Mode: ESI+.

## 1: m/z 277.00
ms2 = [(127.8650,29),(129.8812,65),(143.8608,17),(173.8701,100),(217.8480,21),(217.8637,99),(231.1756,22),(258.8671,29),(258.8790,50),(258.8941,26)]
Reads as inorganic or metal-containing ion. Estimated probability 0.80. Retention time: 48 s.

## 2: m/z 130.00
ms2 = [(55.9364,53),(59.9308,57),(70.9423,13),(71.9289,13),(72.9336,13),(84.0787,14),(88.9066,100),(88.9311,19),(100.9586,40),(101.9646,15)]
Reads as inorganic or metal-containing ion. Estimated probability 0.80. Retention time: 48 s.

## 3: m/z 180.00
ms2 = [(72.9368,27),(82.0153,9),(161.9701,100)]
Reads as inorganic or metal-containing ion. This scan alone may not settle the call. Estimated probability 0.78. Retention time: 49 s.

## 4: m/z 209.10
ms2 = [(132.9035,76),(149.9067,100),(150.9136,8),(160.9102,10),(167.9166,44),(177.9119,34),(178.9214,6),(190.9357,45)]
Reads as inorganic or metal-containing ion. Estimated probability 0.80. Retention time: 49 s.

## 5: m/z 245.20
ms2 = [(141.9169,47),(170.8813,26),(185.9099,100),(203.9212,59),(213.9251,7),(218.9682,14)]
Reads as inorganic or metal-containing ion. Estimated probability 0.80. Retention time: 49 s.

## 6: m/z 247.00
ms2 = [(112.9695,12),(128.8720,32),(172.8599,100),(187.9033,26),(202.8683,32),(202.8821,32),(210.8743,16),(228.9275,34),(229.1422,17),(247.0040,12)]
Reads as inorganic or metal-containing ion. Estimated probability 0.80. Retention time: 49 s.

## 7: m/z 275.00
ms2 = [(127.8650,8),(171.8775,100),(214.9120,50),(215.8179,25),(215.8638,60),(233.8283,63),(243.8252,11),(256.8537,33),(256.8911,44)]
Reads as inorganic or metal-containing ion. Estimated probability 0.80. Retention time: 49 s.

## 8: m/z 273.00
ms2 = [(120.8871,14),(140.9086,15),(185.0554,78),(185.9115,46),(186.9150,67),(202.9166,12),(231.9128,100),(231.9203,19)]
Reads as inorganic or metal-containing ion. This scan alone may not settle the call. Estimated probability 0.78. Retention time: 49 s.

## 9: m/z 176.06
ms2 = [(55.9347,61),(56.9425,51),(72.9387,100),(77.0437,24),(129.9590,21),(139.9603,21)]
Reads as inorganic or metal-containing ion. Estimated probability 0.80. Retention time: 50 s.

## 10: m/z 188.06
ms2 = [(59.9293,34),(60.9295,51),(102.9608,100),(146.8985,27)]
Reads as inorganic or metal-containing ion. This scan alone may not settle the call. Estimated probability 0.78. The spectrum may be mixed. Retention time: 50 s.

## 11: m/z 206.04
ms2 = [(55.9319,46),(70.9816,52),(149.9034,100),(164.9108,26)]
Reads as inorganic or metal-containing ion. This scan alone may not settle the call. Estimated probability 0.78. Retention time: 50 s.

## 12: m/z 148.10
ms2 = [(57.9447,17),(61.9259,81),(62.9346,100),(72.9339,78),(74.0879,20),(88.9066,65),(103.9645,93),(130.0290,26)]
Reads as inorganic or metal-containing ion. This scan alone may not settle the call. Estimated probability 0.78. Retention time: 50 s.

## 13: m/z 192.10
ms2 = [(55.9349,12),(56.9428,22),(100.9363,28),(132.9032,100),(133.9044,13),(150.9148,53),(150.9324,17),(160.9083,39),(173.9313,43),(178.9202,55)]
Reads as inorganic or metal-containing ion. Estimated probability 0.80. Retention time: 50 s.

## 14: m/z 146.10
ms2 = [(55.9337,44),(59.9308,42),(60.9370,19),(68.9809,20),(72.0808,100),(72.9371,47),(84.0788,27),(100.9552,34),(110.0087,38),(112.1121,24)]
Reads as inorganic or metal-containing ion. This scan alone may not settle the call. Estimated probability 0.78. Retention time: 50 s.

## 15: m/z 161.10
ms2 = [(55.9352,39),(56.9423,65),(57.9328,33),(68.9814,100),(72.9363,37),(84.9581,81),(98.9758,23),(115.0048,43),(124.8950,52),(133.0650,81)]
Reads as inorganic or metal-containing ion. This scan alone may not settle the call. Estimated probability 0.78. Retention time: 51 s.

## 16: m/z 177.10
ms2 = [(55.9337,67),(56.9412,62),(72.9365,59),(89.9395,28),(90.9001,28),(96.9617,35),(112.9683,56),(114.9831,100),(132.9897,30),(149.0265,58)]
Reads as inorganic or metal-containing ion. Estimated probability 0.80. Retention time: 51 s.

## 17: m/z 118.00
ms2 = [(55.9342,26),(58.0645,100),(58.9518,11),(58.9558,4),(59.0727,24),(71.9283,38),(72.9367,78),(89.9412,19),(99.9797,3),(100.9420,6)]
Reads as inorganic or metal-containing ion. Estimated probability 0.80. Retention time: 51 s.

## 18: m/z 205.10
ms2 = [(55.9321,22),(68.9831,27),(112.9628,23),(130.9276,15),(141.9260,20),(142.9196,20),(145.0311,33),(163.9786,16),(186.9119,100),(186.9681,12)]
Reads as inorganic or metal-containing ion. This scan alone may not settle the call. Estimated probability 0.78. Retention time: 51 s.

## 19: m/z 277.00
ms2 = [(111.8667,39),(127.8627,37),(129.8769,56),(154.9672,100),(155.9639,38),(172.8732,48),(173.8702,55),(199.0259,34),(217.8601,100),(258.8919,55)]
Reads as inorganic or metal-containing ion. This scan alone may not settle the call. Estimated probability 0.78. Retention time: 51 s.

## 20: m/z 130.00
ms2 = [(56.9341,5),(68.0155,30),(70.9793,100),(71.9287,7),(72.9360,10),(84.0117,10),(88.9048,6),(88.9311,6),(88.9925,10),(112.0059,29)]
Reads as inorganic or metal-containing ion. Estimated probability 0.80. Retention time: 51 s.

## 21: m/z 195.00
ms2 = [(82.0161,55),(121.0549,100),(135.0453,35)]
Reads as inorganic or metal-containing ion. This scan alone may not settle the call. Estimated probability 0.78. Retention time: 51 s.

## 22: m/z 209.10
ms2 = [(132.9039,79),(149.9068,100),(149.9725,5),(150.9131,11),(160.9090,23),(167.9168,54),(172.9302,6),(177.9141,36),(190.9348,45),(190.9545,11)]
Reads as inorganic or metal-containing ion. Estimated probability 0.80. Retention time: 51 s.

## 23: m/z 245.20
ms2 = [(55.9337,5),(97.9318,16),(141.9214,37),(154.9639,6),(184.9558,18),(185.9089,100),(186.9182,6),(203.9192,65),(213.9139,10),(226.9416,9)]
Reads as inorganic or metal-containing ion. Estimated probability 0.80. Retention time: 51 s.

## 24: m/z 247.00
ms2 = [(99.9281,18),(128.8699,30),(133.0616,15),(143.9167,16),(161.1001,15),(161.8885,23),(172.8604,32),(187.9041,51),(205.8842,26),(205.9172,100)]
Reads as inorganic or metal-containing ion. Estimated probability 0.80. Retention time: 52 s.

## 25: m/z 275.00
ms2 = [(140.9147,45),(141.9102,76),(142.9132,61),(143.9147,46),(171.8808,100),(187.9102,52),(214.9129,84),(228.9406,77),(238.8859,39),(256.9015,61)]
Reads as inorganic or metal-containing ion. This scan alone may not settle the call. Estimated probability 0.78. Retention time: 52 s.

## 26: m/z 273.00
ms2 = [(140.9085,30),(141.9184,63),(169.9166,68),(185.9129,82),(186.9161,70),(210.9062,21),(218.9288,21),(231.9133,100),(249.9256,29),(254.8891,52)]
Reads as inorganic or metal-containing ion. This scan alone may not settle the call. Estimated probability 0.78. Retention time: 52 s.

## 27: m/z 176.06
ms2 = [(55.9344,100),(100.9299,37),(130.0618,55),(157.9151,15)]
Reads as inorganic or metal-containing ion. This scan alone may not settle the call. Estimated probability 0.78. Retention time: 52 s.

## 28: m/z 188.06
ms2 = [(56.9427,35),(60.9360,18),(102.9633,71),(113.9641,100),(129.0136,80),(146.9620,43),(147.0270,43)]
Reads as inorganic or metal-containing ion. This scan alone may not settle the call. Estimated probability 0.78. Retention time: 52 s.

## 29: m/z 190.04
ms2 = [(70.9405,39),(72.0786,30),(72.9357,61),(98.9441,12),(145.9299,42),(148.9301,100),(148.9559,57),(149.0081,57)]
Reads as inorganic or metal-containing ion. This scan alone may not settle the call. Estimated probability 0.78. Retention time: 52 s.

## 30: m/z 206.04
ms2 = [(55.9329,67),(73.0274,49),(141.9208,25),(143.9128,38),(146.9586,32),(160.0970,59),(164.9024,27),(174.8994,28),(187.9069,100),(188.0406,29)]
Reads as inorganic or metal-containing ion. This scan alone may not settle the call. Estimated probability 0.78. Retention time: 52 s.

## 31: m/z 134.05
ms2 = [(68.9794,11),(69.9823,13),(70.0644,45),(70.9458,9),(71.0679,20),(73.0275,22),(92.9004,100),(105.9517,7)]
Reads as inorganic or metal-containing ion. This scan alone may not settle the call. Estimated probability 0.78. Retention time: 53 s.

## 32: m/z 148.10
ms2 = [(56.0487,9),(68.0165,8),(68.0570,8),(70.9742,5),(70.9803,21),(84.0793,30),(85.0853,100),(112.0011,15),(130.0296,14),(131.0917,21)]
Reads as inorganic or metal-containing ion. This scan alone may not settle the call. Estimated probability 0.78. Retention time: 53 s.

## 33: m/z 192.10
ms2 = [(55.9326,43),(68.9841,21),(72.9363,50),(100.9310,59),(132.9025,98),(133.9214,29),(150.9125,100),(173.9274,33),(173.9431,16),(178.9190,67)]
Reads as inorganic or metal-containing ion. Estimated probability 0.80. Retention time: 53 s.

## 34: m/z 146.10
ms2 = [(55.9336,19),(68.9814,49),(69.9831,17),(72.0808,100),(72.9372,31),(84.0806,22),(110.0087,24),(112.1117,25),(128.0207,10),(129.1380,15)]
Reads as inorganic or metal-containing ion. This scan alone may not settle the call. Estimated probability 0.78. Retention time: 53 s.

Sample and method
Source: Mus musculus
Mass spectrometer: ABI Sciex 5600 TripleTOF
Treatment: none (chow diet)
Genotype: wild type
Material: serum
Run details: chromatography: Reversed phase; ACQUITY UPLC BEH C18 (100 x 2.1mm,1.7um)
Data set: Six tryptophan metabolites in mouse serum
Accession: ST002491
